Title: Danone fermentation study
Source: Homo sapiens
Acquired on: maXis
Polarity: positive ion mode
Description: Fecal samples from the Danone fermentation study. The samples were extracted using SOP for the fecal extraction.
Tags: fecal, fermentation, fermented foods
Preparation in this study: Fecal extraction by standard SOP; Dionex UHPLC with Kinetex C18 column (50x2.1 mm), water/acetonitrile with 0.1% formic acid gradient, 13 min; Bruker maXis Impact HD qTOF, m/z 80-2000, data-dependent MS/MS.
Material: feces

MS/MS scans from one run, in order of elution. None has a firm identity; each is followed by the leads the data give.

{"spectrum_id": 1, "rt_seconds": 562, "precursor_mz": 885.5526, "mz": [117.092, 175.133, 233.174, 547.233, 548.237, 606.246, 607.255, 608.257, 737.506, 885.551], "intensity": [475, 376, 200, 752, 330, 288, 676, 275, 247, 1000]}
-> Likely formula C55H72N4O6 ([M+H]+, ion C55H73N4O6+). Class: Tetrapyrroles and derivatives.
Chance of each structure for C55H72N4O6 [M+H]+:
- C=CC1=C(C)C2=NC1=CC1=NC(=C(CC)C1=CO)C=c1[nH]c3c(c1C)C(=O)C(C(=O)OC)C=3C1=NC(=C2)C(C)C1CCC(=O)OCC=C(C)CCCC(C)CCCC(C)CCCC(C)C 16%
- C=CC1=C(C)C2=NC1=CC1=NC(=CC3=NC4=C(C5=NC(=C2)C(C)C5CCC(=O)OCC=C(C)CCCC(C)CCCC(C)CCCC(C)C)C(O)(C(=O)OC)C(=O)C4=C3C)C(CC)=C1C 7%
- C=CC1=C2C=C3N=C(C=c4[nH]c5c(c4C)C(=O)C(C(=O)OC)C=5C4=NC(=CC(=N2)C1=CO)C(C)C4CCC(=O)OCC=C(C)CCCC(C)CCCC(C)CCCC(C)C)C(CC)=C3C 3%
- none of these 74%

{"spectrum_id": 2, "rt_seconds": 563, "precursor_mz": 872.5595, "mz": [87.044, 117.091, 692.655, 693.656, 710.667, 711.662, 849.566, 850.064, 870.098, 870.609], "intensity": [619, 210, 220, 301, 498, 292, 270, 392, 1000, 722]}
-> Fragments with one fitting formula: 117.091 C6H13O2+, 87.044 C4H7O2+. Formula: undetermined. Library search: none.

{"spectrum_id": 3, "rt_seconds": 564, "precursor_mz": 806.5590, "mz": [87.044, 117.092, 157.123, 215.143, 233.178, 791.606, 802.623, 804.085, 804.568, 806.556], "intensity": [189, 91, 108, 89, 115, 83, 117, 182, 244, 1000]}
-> Fragments with one fitting formula: 157.123 C9H17O2+, 87.044 C4H7O2+. Formula: undetermined. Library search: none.

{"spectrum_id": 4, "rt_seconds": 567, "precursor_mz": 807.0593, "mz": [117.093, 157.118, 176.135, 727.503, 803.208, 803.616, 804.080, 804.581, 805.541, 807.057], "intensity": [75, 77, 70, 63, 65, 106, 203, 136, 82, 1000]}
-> Formula: undetermined. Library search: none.

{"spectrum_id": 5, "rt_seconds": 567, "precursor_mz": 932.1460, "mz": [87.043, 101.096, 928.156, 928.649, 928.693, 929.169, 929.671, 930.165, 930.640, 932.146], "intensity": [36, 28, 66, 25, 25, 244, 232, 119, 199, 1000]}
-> Fragments with one fitting formula: 101.096 C6H13O+, 87.043 C4H7O2+. Formula: undetermined. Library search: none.

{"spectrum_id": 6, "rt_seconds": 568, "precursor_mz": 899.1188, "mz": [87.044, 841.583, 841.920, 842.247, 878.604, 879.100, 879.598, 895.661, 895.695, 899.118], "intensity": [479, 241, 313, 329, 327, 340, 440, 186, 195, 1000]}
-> Fragments with one fitting formula: 87.044 C4H7O2+. Formula: undetermined. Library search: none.

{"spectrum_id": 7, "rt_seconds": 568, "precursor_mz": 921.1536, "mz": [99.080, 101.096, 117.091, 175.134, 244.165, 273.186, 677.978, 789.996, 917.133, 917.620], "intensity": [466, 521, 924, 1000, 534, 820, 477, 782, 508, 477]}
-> Fragments with one fitting formula: 101.096 C6H13O+. Formula: undetermined. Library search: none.

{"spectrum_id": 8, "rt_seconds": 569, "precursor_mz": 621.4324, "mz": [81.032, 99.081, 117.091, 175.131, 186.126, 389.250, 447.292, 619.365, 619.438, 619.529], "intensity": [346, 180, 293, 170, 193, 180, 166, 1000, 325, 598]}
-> Fragments with one fitting formula: 117.091 C6H13O2+, 99.081 C6H11O+. Formula: undetermined. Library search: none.

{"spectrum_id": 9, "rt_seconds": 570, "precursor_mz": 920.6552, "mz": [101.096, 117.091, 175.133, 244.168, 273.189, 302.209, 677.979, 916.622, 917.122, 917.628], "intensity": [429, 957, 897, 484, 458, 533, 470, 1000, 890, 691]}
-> Fragments with one fitting formula: 117.091 C6H13O2+, 101.096 C6H13O+. Formula: undetermined. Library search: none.

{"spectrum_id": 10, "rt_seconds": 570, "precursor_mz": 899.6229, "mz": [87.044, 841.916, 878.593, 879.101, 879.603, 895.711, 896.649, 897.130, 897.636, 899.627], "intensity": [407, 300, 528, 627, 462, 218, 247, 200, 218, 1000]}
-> Fragments with one fitting formula: 87.044 C4H7O2+. Formula: undetermined. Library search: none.

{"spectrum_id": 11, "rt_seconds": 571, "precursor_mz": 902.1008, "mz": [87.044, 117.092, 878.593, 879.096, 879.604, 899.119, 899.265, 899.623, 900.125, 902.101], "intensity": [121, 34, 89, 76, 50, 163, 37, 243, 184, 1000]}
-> Fragments with one fitting formula: 87.044 C4H7O2+. Formula: undetermined. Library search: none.

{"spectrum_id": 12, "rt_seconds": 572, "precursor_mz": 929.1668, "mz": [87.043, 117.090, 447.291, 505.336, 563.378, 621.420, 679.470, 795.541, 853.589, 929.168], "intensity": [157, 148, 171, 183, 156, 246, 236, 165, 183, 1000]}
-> Fragments with one fitting formula: 87.043 C4H7O2+. Formula: undetermined. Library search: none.

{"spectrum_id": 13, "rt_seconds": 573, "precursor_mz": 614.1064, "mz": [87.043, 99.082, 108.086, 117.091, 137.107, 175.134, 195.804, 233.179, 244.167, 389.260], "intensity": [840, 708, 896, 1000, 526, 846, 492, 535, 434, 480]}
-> Fragments with one fitting formula: 137.107 C8H13N2+, 117.091 C6H13O2+, 87.043 C4H7O2+. Formula: undetermined. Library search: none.

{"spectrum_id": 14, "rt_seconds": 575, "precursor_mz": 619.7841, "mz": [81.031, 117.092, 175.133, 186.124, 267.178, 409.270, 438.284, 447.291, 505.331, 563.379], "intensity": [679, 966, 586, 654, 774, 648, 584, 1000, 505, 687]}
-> Fragments with one fitting formula: 117.092 C6H13O2+. Formula: undetermined. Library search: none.

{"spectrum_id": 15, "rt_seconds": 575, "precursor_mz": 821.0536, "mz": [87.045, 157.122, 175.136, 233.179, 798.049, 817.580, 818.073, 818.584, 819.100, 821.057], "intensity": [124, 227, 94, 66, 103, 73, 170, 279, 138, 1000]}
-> Fragments with one fitting formula: 157.122 C9H17O2+. Formula: undetermined. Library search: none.

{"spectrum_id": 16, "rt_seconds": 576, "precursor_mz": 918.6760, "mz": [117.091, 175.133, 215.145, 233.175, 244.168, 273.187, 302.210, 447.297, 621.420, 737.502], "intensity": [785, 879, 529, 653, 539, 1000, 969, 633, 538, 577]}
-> Fragments with one fitting formula: 117.091 C6H13O2+. Formula: undetermined. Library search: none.

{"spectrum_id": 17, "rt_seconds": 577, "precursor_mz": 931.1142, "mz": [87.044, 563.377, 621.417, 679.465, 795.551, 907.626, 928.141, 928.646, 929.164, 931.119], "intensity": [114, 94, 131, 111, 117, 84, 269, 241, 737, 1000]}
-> Fragments with one fitting formula: 87.044 C4H7O2+. Formula: undetermined. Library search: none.

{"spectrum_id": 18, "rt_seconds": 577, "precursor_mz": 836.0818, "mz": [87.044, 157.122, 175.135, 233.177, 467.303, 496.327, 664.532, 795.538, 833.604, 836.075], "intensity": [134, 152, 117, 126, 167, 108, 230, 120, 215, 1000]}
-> Fragments with one fitting formula: 157.122 C9H17O2+, 87.044 C4H7O2+. Formula: undetermined. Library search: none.

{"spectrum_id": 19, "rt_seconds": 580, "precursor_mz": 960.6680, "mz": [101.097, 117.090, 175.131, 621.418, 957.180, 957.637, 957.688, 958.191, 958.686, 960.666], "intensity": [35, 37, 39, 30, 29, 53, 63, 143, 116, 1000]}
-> Fragments with one fitting formula: 101.097 C6H13O+. Formula: undetermined. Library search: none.

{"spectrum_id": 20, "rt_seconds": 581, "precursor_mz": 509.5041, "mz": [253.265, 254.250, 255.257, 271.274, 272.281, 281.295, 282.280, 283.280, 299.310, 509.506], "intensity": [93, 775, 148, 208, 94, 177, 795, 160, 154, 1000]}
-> Tentative composition C32H65N2O2+. A better scan would help confirm this.
Chance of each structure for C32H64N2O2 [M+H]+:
- N-[2-(tetradecanoylamino)ethyl]hexadecanamide, CCCCCCCCCCCCCCCC(=O)NCCNC(=O)CCCCCCCCCCCCC 10%
- N-[4-(tetradecanoylamino)butyl]tetradecanamide, CCCCCCCCCCCCCC(=O)NCCCCNC(=O)CCCCCCCCCCCCC 4%
- none of these 86%

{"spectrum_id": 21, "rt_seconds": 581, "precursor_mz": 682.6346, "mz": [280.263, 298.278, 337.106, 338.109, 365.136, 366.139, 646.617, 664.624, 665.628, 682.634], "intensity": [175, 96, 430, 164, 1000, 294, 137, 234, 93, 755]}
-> Neutral losses: H2O to 664.624. Ion formula C42H84NO5+; adduct and structure open.

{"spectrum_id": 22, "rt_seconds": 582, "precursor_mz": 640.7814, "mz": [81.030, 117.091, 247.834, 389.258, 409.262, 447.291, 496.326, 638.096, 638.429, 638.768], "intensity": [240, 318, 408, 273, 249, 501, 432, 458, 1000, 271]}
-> Fragments with one fitting formula: 117.091 C6H13O2+. Formula: undetermined. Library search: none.

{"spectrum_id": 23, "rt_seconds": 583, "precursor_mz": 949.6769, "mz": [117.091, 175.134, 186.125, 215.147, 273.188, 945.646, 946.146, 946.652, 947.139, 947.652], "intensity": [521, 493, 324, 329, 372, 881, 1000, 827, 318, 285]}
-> Fragments with one fitting formula: 117.091 C6H13O2+. Formula: undetermined. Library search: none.

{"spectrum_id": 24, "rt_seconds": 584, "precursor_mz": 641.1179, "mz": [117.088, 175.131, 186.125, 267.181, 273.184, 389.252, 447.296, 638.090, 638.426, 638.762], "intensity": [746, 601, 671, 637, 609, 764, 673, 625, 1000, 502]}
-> Tentative composition C30H25O16+. A better scan would help confirm this. Much of the strong signal is not assigned to this ion.

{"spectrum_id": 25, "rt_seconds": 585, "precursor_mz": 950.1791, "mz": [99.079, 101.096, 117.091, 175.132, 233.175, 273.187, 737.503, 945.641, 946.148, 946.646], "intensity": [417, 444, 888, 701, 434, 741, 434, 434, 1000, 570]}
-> Fragments with one fitting formula: 117.091 C6H13O2+. Formula: undetermined. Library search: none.

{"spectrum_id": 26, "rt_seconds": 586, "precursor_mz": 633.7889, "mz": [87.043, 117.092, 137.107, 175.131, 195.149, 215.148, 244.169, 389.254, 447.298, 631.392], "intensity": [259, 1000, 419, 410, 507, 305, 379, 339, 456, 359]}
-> Fragments with one fitting formula: 137.107 C8H13N2+, 87.043 C4H7O2+. Formula: undetermined. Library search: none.

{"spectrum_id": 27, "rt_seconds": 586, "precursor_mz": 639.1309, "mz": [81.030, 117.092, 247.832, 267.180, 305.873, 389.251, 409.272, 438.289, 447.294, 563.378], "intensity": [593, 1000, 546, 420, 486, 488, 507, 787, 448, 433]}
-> Fragments with one fitting formula: 117.092 C6H13O2+. Formula: undetermined. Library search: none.

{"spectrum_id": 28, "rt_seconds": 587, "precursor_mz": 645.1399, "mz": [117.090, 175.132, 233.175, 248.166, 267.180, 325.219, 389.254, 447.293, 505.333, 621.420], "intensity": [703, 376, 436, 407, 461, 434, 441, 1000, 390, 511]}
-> Formula: undetermined. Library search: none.

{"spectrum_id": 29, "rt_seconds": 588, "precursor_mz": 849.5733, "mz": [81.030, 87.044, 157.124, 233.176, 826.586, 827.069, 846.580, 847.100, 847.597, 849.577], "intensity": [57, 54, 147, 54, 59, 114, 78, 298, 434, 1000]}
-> Fragments with one fitting formula: 87.044 C4H7O2+. Formula: undetermined. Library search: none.

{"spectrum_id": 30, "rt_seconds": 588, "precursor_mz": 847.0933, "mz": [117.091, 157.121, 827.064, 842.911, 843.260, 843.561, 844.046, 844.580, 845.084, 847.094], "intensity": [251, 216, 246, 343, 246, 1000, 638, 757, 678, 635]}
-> Fragments with one fitting formula: 117.091 C6H13O2+. Formula: undetermined. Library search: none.

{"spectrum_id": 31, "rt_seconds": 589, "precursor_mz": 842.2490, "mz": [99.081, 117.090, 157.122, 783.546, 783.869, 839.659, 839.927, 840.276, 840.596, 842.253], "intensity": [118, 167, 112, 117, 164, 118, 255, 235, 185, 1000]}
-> Fragments with one fitting formula: 99.081 C6H11O+. Formula: undetermined. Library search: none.

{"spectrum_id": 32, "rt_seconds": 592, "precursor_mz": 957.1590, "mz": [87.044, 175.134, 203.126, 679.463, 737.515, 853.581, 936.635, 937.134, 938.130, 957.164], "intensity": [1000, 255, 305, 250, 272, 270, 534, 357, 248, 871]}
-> Fragments with one fitting formula: 87.044 C4H7O2+. Formula: undetermined. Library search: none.

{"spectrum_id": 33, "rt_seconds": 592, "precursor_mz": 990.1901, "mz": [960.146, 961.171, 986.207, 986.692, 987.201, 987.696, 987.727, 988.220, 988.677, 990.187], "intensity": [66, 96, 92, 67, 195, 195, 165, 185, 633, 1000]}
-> Formula: undetermined. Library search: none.

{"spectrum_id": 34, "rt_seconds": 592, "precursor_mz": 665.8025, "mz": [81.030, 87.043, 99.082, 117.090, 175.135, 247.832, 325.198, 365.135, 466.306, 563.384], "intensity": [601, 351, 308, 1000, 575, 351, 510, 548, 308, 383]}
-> Likely inorganic or metal-containing ion. A better scan would help confirm this.
